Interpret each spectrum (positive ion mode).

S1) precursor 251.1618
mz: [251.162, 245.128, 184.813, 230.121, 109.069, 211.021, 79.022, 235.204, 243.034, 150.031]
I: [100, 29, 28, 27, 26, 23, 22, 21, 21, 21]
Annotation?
Best ion formula, uncertain: C13H24NaO3+. Much of the strong signal is not assigned to this ion. Retention 238 s.

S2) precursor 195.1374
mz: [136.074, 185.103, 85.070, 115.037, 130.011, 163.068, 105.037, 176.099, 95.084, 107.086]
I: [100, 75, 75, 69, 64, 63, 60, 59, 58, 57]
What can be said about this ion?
Ion formula C12H19O2+; adduct and structure open. This scan alone may not settle the call. Much of the strong signal is not assigned to this ion. Retention 259 s.

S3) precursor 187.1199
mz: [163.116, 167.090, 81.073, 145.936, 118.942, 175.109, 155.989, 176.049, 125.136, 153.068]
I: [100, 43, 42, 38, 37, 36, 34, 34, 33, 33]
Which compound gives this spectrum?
Best ion formula, uncertain: C10H16N2Na+. This ion alone may not settle the call. Much of the strong signal is not assigned to this ion. Retention 261 s.

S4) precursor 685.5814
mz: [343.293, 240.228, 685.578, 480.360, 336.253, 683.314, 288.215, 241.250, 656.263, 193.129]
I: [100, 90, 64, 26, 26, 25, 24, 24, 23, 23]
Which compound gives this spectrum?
Ion formula C38H77N4O6+; adduct and structure open. This scan alone may not settle the call. Retention 284 s.

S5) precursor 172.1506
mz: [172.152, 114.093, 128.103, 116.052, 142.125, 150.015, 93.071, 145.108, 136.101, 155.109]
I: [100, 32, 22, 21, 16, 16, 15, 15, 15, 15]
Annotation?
No annotation. Retention 285 s.

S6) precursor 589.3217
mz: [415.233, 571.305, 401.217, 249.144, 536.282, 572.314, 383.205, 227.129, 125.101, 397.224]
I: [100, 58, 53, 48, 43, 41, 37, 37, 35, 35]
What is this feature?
Ion formula C29H49O12+; adduct and structure open. This scan alone may not settle the call. Much of the strong signal is not assigned to this ion. Retention 310 s.

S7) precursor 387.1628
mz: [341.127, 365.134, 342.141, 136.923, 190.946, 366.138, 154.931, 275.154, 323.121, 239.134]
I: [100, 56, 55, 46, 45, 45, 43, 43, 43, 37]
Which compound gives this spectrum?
Neutral losses: CH3NO to 342.141. Retention 323 s.

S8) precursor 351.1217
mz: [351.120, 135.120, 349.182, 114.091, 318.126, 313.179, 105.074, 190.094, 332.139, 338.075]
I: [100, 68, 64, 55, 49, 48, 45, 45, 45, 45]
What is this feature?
Best ion formula, uncertain: C19H20NaO5+. This ion alone may not settle the call. Much of the strong signal is not assigned to this ion. Retention 352 s.

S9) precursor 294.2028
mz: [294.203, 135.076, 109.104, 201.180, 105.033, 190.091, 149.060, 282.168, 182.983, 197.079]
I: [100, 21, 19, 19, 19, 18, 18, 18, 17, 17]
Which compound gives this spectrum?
Best ion formula, uncertain: C15H29NNaO3+. This ion alone may not settle the call. Much of the strong signal is not assigned to this ion. Retention 356 s.

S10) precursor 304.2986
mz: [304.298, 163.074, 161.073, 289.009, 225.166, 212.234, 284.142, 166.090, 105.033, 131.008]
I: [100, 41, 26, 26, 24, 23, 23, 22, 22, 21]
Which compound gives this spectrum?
Best ion formula, uncertain: C21H38N+. This scan alone may not settle the call. Much of the strong signal is not assigned to this ion. Retention 357 s.

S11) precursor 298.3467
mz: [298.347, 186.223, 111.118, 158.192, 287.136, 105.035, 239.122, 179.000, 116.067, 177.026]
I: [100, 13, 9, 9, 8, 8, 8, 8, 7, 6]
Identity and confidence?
Peaks explained: 186.223 C12H28N+, 158.192 C10H24N+, 111.118 C8H15+. Best ion formula, uncertain: C20H44N+. Retention 372 s.

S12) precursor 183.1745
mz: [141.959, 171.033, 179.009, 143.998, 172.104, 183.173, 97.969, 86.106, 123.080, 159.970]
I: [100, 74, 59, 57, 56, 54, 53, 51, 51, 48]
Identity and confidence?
Best ion formula, uncertain: C12H23O+. This scan alone may not settle the call. Much of the strong signal is not assigned to this ion. Retention 385 s.

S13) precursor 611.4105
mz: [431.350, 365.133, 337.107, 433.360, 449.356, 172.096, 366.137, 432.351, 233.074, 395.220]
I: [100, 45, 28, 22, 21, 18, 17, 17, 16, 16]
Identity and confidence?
Neutral losses: C6H10O5 to 449.356, C6H12O6 to 431.350. Retention 393 s.

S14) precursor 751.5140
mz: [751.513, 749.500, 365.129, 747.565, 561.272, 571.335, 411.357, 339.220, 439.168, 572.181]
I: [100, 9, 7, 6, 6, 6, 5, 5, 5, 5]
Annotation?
Best ion formula, uncertain: C37H76NaO13+. This ion alone may not settle the call. Retention 397 s.

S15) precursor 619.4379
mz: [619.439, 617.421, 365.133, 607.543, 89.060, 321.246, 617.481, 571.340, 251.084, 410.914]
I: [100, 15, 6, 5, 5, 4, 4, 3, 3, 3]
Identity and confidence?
Small ions: 89.060 C4H9O2+. Commonly read as 89.060 (polyethylene glycol unit), though other structures fit. Retention 401 s.

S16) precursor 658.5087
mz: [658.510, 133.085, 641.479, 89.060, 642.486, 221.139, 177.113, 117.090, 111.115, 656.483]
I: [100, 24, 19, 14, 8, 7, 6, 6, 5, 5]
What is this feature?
Neutral losses: NH3 to 641.479. Peaks explained: 641.479 C33H69O11+, 133.085 C6H13O3+. Best ion formula, uncertain: C33H72NO11+. Retention 407 s.
Candidates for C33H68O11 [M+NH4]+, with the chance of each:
  C13-Alcohol-10-ethoxylate, CCCCCCCCCCCCCOCCOCCOCCOCCOCCOCCOCCOCCOCCOCCO 20%
  not listed 80%

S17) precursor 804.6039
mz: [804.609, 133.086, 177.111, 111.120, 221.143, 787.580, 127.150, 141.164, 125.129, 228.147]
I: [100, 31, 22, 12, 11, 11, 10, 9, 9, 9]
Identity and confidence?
Neutral losses: NH3 to 787.580. Small ions: 141.164 C10H21+. Retention 440 s.

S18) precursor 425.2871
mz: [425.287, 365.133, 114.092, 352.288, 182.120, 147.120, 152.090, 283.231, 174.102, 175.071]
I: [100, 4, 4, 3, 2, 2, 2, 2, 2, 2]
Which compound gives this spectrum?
Best ion formula, uncertain: C22H42NaO6+. This ion alone may not settle the call. Retention 451 s.

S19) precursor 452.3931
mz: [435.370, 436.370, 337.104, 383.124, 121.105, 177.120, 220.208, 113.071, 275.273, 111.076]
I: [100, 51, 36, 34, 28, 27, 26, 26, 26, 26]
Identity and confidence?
Best ion formula, uncertain: C24H54NO6+. This scan alone may not settle the call. Much of the strong signal is not assigned to this ion. Retention 454 s.

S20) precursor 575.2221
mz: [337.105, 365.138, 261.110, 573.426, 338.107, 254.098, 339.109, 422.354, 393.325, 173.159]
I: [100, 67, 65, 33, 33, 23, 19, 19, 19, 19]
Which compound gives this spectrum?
Candidate ion formulas, none certain: C26H36N2NaO11+ 0.08. Retention 481 s.

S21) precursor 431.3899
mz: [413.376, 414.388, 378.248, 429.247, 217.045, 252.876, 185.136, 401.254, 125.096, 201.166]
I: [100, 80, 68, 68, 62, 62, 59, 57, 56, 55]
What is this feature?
Neutral losses: H2O to 413.376. Fragments: 413.376 C29H49O+, 125.096 C8H13O+. Best ion formula, uncertain: C29H51O2+. Much of the strong signal is not assigned to this ion. Retention 482 s.

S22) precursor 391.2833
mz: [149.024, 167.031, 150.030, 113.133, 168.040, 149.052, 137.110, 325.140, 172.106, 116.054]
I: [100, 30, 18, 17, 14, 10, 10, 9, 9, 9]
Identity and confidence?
Ion C24H39O4+, likely [M+H]+ of C24H38O4; structure open. Retention 514 s.

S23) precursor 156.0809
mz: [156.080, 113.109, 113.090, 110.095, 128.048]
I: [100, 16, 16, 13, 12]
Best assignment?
Best ion formula, uncertain: C11H10N+. This scan alone may not settle the call. Retention 573 s.

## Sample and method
Species: Homo sapiens
MS platform: maXis (Bruker Daltonics maXis series)
Preparation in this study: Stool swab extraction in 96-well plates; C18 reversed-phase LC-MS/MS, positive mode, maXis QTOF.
Material: human stool
Project: High/Low Biomass Swab/Extraction Study - C18-LC-MS/MS - Positive polarity
